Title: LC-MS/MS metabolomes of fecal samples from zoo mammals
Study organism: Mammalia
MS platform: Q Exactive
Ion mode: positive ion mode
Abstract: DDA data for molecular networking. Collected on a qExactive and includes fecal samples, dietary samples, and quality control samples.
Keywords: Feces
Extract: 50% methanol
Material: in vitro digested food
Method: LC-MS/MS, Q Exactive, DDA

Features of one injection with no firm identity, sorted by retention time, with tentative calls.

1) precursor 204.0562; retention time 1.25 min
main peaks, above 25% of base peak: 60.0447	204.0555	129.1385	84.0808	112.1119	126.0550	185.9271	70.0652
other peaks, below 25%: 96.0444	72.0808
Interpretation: Fragments with one fitting formula: 126.0550 C6H8NO2+. Formula: undetermined. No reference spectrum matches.

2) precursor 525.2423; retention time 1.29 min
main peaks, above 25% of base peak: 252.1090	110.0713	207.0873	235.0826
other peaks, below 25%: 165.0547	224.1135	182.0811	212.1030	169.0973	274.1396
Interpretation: Fragments with one fitting formula: 169.0973 C8H13N2O2+, 110.0713 C5H8N3+. Possible markers: 110.0713 (histidine immonium). Formula: undetermined. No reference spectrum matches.

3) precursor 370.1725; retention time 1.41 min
main peaks, above 25% of base peak: 110.0713 [C5H8N3+]	253.0930 [C10H13N4O4+ (C5H11NO2 lost)]
other peaks, below 25%: 181.1084 [C8H13N4O+ (C7H11NO5 lost)]	271.1032 [C10H15N4O5+ (C5H9NO lost)]	138.0661 [C6H8N3O+]	166.0610	156.0768	235.0821	251.1497	334.1521
Interpretation: Tentatively CC(C)C(NC(=O)C(CC(=O)O)NC(=O)C(N)Cc1cnc[nH]1)C(=O)O or a related isomer (C15H23N5O6, [M+H]+). Likely class: Carboxylic acids and derivatives.
Candidates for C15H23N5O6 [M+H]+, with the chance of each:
  0.63 CC(C)C(NC(=O)C(CC(=O)O)NC(=O)C(N)Cc1cnc[nH]1)C(=O)O
  0.37 none of these

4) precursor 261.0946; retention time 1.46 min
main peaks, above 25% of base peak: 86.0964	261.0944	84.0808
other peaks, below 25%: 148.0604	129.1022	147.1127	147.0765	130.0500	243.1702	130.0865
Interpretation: Fragments with one fitting formula: 130.0500 C5H8NO3+, 129.1022 C6H13N2O+, 86.0964 C5H12N+, 84.0808 C5H10N+. Possible markers: 86.0964 (leucine or isoleucine immonium), 84.0808 (lysine or pipecolate immonium). Formula: undetermined. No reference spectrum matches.

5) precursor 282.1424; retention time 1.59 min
main peaks, above 25% of base peak: 136.0757 [C8H10NO+ (C3H11N2NaO3 lost)]	282.1424 [C11H21N3NaO4+ precursor]	169.0584 [C5H10N2NaO3+ (C6H11NO lost)]	151.0477 [C5H8N2NaO2+ (C6H13NO2 lost)]	152.0317 [C5H7NNaO3+ (C6H14N2O lost)]
other peaks, below 25%: 180.0265 [C6H7NNaO4+ (C5H14N2 lost)]	248.0886	70.0651	158.9968	151.0842
Interpretation: Likely formula C11H21N3O4 ([M+Na]+, ion C11H21N3NaO4+). A better scan would help confirm this.

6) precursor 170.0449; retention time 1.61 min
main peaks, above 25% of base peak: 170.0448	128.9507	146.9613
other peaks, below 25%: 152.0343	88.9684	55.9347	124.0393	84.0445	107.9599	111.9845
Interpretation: Composition C7H8NO4+; not identified further.

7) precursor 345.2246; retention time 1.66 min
main peaks, above 25% of base peak: 345.2239 [C14H29N6O4+ precursor]	70.0652 [C4H8N+]	187.1076 [C8H15N2O3+ (C6H14N4O lost)]	225.1711 [C11H21N4O+ (C3H8N2O3 lost)]
other peaks, below 25%: 175.1190 [C6H15N4O2+ (C8H14N2O2 lost)]	328.1985 [C14H26N5O4+ (NH3 lost)]	143.1178 [C7H15N2O+]	183.1486 [C10H19N2O+ (C4H10N4O3 lost)]	60.0559	157.1086 [C6H13N4O+ (C8H16N2O3 lost)]
Interpretation: Tentatively Arg-Leu-Gly, CC(C)CC(NC(=O)C(N)CCCN=C(N)N)C(=O)NCC(=O)O or a related isomer (C14H28N6O4, [M+H]+). Likely class: Polypeptides.
Candidates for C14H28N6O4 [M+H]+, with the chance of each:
  0.18 Arg-Leu-Gly, CC(C)CC(NC(=O)C(N)CCCN=C(N)N)C(=O)NCC(=O)O
  0.08 Arg-Ile-Gly, CCC(C)C(NC(=O)C(N)CCCN=C(N)N)C(=O)NCC(=O)O
  0.74 none of these

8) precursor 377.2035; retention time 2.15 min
main peaks, above 25% of base peak: 86.0965 [C5H12N+]	129.1022 [C6H13N2O+]	72.0809 [C4H10N+]	70.0652 [C4H8N+]
other peaks, below 25%: 74.0601 [C3H8NO+]	215.1391 [C10H19N2O3+ (C5H10N2O4 lost)]	84.0445 [C4H6NO+]	118.0863 [C5H12NO2+]	173.1284 [C8H17N2O2+]	102.0550 [C4H8NO2+]
Interpretation: Tentative composition C15H29N4O7+.
Candidates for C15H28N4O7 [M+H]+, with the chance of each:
  0.07 CC(C)C(NC(=O)CN)C(=O)NC(C(=O)NC(C(=O)O)C(C)O)C(C)O (in silico)
  0.04 CC(C)CC(NC(N)=O)C(=O)NC(C(=O)NC(C(=O)O)C(C)O)C(C)O (in silico)
  0.89 none of these

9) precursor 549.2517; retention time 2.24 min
main peaks, above 25% of base peak: 86.0964 [C5H12N+]
other peaks, below 25%: 129.0658 [C5H9N2O2+]	203.0664 [C7H11N2O5+]	171.1126 [C8H15N2O2+]	216.0976 [C8H14N3O4+]	120.0807 [C8H10N+]	166.0863 [C9H12NO2+]	70.0653 [C4H8N+]	331.1236 [C11H23O11+]	274.1035 [C10H16N3O6+]
Interpretation: Tentative composition C21H37N6O11+. This ion alone may not settle the call.

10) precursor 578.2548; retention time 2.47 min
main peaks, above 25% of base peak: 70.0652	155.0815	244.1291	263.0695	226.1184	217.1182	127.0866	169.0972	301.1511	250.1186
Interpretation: Fragments with one fitting formula: 169.0972 C8H13N2O2+, 155.0815 C7H11N2O2+, 127.0866 C6H11N2O+, 70.0652 C4H8N+. Possible markers: 70.0652 (proline immonium). Ranked ion formulas (unconfirmed): C24H40N3O13+, score 0.11. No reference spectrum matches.

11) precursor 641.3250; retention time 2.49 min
main peaks, above 25% of base peak: 253.0930 [C10H13N4O4+]	110.0713 [C5H8N3+]	352.1614 [C15H22N5O5+]	334.1507
other peaks, below 25%: 181.1084 [C8H13N4O+]	465.2461 [C21H33N6O6+ (C6H12N2O4 lost)]	86.0965 [C5H12N+]	235.0821	70.0652 [C4H8N+]	215.1029 [C9H15N2O4+]
Interpretation: Tentative composition C27H45N8O10+.

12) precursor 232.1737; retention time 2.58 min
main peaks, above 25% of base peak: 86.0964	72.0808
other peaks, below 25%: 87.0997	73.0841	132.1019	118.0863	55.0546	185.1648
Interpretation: Tentatively ValylIsoleucine, CCC(C)C(NC(=O)C(N)C(C)C)C(=O)O or a related isomer (C11H22N2O3, [M+H]+). Likely class: Carboxylic acids and derivatives. What was isolated is the M+1 isotope of that ion.

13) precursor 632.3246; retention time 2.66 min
main peaks, above 25% of base peak: 86.0964 [C5H12N+]
other peaks, below 25%: 242.1498 [C11H20N3O3+]	131.1178 [C6H15N2O+]	70.0653 [C4H8N+]	225.1232 [C11H17N2O3+]	285.1187	331.1244	189.1232 [C8H17N2O3+]	74.0600 [C3H8NO+]	217.1178 [C9H17N2O4+]
Interpretation: Tentative composition C26H46N7O11+. This spectrum alone may not be enough to confirm it.

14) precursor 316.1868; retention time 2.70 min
main peaks, above 25% of base peak: 70.0652 [C4H8N+]	157.0972 [C7H13N2O2+ (C7H13NO3 lost)]	229.1545 [C11H21N2O3+ (C3H5NO2 lost)]	185.0921 [C8H13N2O3+ (C6H13NO2 lost)]
other peaks, below 25%: 86.0964 [C5H12N+]	219.1340 [C9H19N2O4+ (C5H7NO lost)]	60.0447 [C2H6NO+]	132.1018 [C6H14NO2+ (C8H12N2O3 lost)]	316.1866 [C14H26N3O5+ precursor]	71.0685
Interpretation: Tentatively Ser-Pro-Ile, CCC(C)C(NC(=O)C1CCCN1C(=O)C(N)CO)C(=O)O or a related isomer (C14H25N3O5, [M+H]+).
Candidates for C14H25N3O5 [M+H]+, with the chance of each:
  0.55 Ser-Pro-Ile, CCC(C)C(NC(=O)C1CCCN1C(=O)C(N)CO)C(=O)O
  0.10 Ser-Pro-Leu, CC(C)CC(NC(=O)C1CCCN1C(=O)C(N)CO)C(=O)O
  0.35 none of these

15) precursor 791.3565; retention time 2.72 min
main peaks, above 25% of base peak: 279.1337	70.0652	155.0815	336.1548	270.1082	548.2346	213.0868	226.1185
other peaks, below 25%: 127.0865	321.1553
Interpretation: Fragments with one fitting formula: 155.0815 C7H11N2O2+, 127.0865 C6H11N2O+, 70.0652 C4H8N+. Possible markers: 70.0652 (proline immonium). Formula: undetermined. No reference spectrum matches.

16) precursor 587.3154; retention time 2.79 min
main peaks, above 25% of base peak: 200.1393 [C9H18N3O2+]	228.1342 [C10H18N3O3+]	86.0964 [C5H12N+]
other peaks, below 25%: 70.0652 [C4H8N+]	244.1292 [C10H18N3O4+]	183.1128 [C9H15N2O2+]	341.2177	247.1039 [C8H15N4O5+]	230.0771 [C8H12N3O5+]	155.1180 [C8H15N2O+]
Interpretation: Tentative composition C24H43N8O9+.
Candidates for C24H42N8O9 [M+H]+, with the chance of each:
  0.11 CC(C)CC(N)C(=O)NC(CC(N)=O)C(=O)NC(CC(C)C)C(=O)NC(CC(N)=O)C(=O)NC(CC(N)=O)C(=O)O (in silico)
  0.89 none of these

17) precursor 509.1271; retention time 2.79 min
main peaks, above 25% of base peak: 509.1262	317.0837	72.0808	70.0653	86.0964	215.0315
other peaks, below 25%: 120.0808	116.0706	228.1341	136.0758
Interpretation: Fragments with one fitting formula: 136.0758 C8H10NO+, 120.0808 C8H10N+, 116.0706 C5H10NO2+, 86.0964 C5H12N+, 72.0808 C4H10N+, 70.0653 C4H8N+. Possible markers: 136.0758 (tyrosine immonium), 120.0808 (phenylalanine immonium), 86.0964 (leucine or isoleucine immonium). Formula: undetermined. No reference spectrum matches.

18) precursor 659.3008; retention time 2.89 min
main peaks, above 25% of base peak: 187.1077 [C8H15N2O3+]	526.2635	659.3006 [C29H44N6NaO10+ precursor]
other peaks, below 25%: 70.0652 [C4H8N+]	572.2686 [C26H39N5NaO8+ (C3H5NO2 lost)]	459.1851 [C20H28N4NaO7+]	188.1113	185.0921 [C8H13N2O3+]	441.1738	641.2902 [C29H42N6NaO9+ (H2O lost)]
Interpretation: Likely formula C29H44N6O10 ([M+Na]+, ion C29H44N6NaO10+). A better scan would help confirm this.

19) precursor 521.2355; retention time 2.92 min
main peaks, above 25% of base peak: 205.0971 [C11H13N2O2+]	188.0705 [C11H10NO2+]	175.1077 [C7H15N2O3+]	159.0917 [C10H11N2+]	262.1185 [C13H16N3O3+]	130.0862 [C6H12NO2+]	185.0920 [C8H13N2O3+]	203.1025 [C8H15N2O4+]
other peaks, below 25%: 242.1133 [C10H16N3O4+]	74.0600 [C3H8NO+]
Interpretation: Likely formula C23H32N6O8 ([M+H]+, ion C23H33N6O8+).
Candidates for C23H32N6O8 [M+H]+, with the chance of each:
  0.06 CC(O)C(N)C(=O)NC(C(=O)NCC(=O)NCC(=O)NC(Cc1c[nH]c2ccccc12)C(=O)O)C(C)O (in silico)
  0.04 CC(O)C(NC(=O)C(CCC(N)=O)NC(=O)C(N)CO)C(=O)NC(Cc1c[nH]c2ccccc12)C(=O)O (in silico)
  0.90 none of these

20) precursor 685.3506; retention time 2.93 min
main peaks, above 25% of base peak: 70.0652 [C4H8N+]	213.0868 [C9H13N2O4+]	344.1813 [C15H26N3O6+]	228.1341 [C10H18N3O3+]	86.0964 [C5H12N+]
other peaks, below 25%: 87.0553 [C3H7N2O+]	185.0919 [C8H13N2O3+]	212.1031 [C9H14N3O3+]	211.1073 [C10H15N2O3+]	328.1136 [C13H18N3O7+]
Interpretation: Tentative composition C29H49N8O11+.
Candidates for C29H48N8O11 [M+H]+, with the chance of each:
  0.12 CCC(C)C(NC(=O)C(CC(N)=O)NC(=O)C(CC(N)=O)NC(=O)C(N)CC(C)C)C(=O)N1CCCC1C(=O)NC(CC(=O)O)C(=O)O (in silico)
  0.88 none of these

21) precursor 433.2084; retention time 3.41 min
main peaks, above 25% of base peak: 86.0965 [C5H12N+]	188.0704 [C11H10NO2+]
other peaks, below 25%: 205.0973 [C11H13N2O2+]	70.0651 [C4H8N+]	320.1239 [C15H18N3O5+ (C6H11NO lost)]	201.1229 [C9H17N2O3+]	159.0912 [C10H11N2+]	130.0645	200.1390	217.1337
Interpretation: Tentatively CCC(C)C(N)C(=O)NC(CC(=O)O)C(=O)NC(Cc1c[nH]c2ccccc12)C(=O)O or a related isomer (C21H28N4O6, [M+H]+). Likely class: Polypeptides.
Candidates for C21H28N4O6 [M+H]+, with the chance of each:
  0.60 CCC(C)C(N)C(=O)NC(CC(=O)O)C(=O)NC(Cc1c[nH]c2ccccc12)C(=O)O
  0.40 none of these

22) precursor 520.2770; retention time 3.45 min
main peaks, above 25% of base peak: 231.1129 [C13H15N2O2+]	86.0964 [C5H12N+]	332.1596 [C17H22N3O4+ (C8H16N2O3 lost)]	314.1497 [C17H20N3O3+]	203.1180 [C12H15N2O+]	399.2394 [C22H31N4O3+ (C3H7NO4 lost)]	70.0652 [C4H8N+]	187.1443 [C9H19N2O2+]
other peaks, below 25%: 286.1543 [C16H20N3O2+]	252.1703 [C13H22N3O2+]
Interpretation: Likely formula C25H37N5O7 ([M+H]+, ion C25H38N5O7+).

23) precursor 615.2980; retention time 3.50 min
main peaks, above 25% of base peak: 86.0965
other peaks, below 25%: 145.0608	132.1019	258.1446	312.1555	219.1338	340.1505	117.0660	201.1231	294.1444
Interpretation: Fragments with one fitting formula: 145.0608 C5H9N2O3+, 132.1019 C6H14NO2+, 117.0660 C4H9N2O2+, 86.0965 C5H12N+. Possible markers: 86.0965 (leucine or isoleucine immonium). Ranked ion formulas (unconfirmed): C26H43N6O11+, score 0.08. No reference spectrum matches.

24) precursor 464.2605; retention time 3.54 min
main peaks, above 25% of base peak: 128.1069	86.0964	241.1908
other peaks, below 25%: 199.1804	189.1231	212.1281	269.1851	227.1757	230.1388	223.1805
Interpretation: Fragments with one fitting formula: 128.1069 C7H14NO+, 86.0964 C5H12N+. Possible markers: 86.0964 (leucine or isoleucine immonium). Formula: undetermined. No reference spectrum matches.

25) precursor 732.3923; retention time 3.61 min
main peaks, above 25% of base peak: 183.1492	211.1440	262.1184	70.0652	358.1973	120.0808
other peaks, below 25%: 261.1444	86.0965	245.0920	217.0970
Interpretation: Fragments with one fitting formula: 120.0808 C8H10N+, 86.0965 C5H12N+, 70.0652 C4H8N+. Possible markers: 120.0808 (phenylalanine immonium), 86.0965 (leucine or isoleucine immonium), 70.0652 (proline immonium). Formula: undetermined. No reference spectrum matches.

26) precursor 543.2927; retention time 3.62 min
main peaks, above 25% of base peak: 229.1546 [C11H21N2O3+]	70.0652 [C4H8N+]	287.1500 [C15H19N4O2+]	270.1230 [C15H16N3O2+]	269.1395 [C15H17N4O+]	297.1345 [C16H17N4O2+]
other peaks, below 25%: 156.0768 [C6H10N3O2+]	159.0915 [C10H11N2+]	242.1286 [C14H16N3O+]	230.1579
Interpretation: Likely formula C27H38N6O6 ([M+H]+, ion C27H39N6O6+).

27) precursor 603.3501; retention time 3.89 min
main peaks, above 25% of base peak: 229.1546 [C11H21N2O3+]	262.1185 [C13H16N3O3+]	70.0652 [C4H8N+]	120.0810 [C8H10N+]
other peaks, below 25%: 245.0916 [C13H13N2O3+]	86.0964 [C5H12N+]	234.1231 [C12H16N3O2+]	217.0975 [C12H13N2O2+]	211.1437	183.1489
Interpretation: Tentative composition C30H47N6O7+.

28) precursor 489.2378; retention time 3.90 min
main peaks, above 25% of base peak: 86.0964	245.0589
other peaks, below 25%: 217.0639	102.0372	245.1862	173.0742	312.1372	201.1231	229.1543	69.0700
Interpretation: Fragments with one fitting formula: 86.0964 C5H12N+. Possible markers: 86.0964 (leucine or isoleucine immonium). Ranked ion formulas (unconfirmed): C21H37N4O7S+, score 0.39. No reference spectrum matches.

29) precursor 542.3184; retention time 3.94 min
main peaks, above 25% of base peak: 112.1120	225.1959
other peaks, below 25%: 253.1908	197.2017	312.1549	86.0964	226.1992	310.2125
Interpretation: Fragments with one fitting formula: 112.1120 C7H14N+, 86.0964 C5H12N+. Formula: undetermined. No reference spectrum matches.

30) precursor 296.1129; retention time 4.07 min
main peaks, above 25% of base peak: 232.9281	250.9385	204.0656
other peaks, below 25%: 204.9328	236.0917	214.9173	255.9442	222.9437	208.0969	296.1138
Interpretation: Likely inorganic or metal-containing ion.

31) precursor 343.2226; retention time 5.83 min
main peaks, above 25% of base peak: 84.0808 [C5H10N+]	211.1440 [C11H19N2O2+ (C6H12O3 lost)]	343.2226 [C17H31N2O5+ precursor]
other peaks, below 25%: 240.2308	141.1020 [C7H13N2O+]	157.0973 [C7H13N2O2+ (C10H18O3 lost)]	325.2112	256.8827	300.7291
Interpretation: Likely formula C17H30N2O5 ([M+H]+, ion C17H31N2O5+).

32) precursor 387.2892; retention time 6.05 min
main peaks, above 25% of base peak: 369.2786 [C25H37O2+ (H2O lost)]
other peaks, below 25%: 370.2834	213.1619	227.1797 [C17H23+ (C8H16O3 lost)]	341.8349	241.1961	145.1008 [C11H13+]	160.8468	325.3286	312.8137
Interpretation: Tentative composition C25H39O3+. This ion alone may not settle the call.

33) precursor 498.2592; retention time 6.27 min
main peaks, above 25% of base peak: 455.2167 [C21H37NaO7P+ (C2H5N lost)]	335.2575 [C21H35O3+ (C2H7NNaO4P lost)]
other peaks, below 25%: 120.9661	437.2066 [C21H35NaO6P+ (C2H7NO lost)]	195.0023 [C3H9NaO6P+]	375.2501 [C21H36NaO4+ (C2H6NO3P lost)]	176.9923 [C3H7NaO5P+]	357.2391 [C21H34NaO3+ (C2H8NO4P lost)]	456.2176	145.9979 [C2H6NNaO3P+]
Interpretation: Likely the lipid LPE 18:3 (C23H42NO7P, [M+Na]+).

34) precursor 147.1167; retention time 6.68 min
main peaks, above 25% of base peak: 147.1167 [C11H15+ precursor]	123.9644	105.0699 [C8H9+ (C3H6 lost)]	119.0856 [C9H11+ (C2H4 lost)]
other peaks, below 25%: 91.0542 [C7H7+ (C4H8 lost)]	64.9274	106.0732	100.0756	105.9537	55.0546 [C4H7+ (C7H8 lost)]
Interpretation: Tentative composition C11H15+.
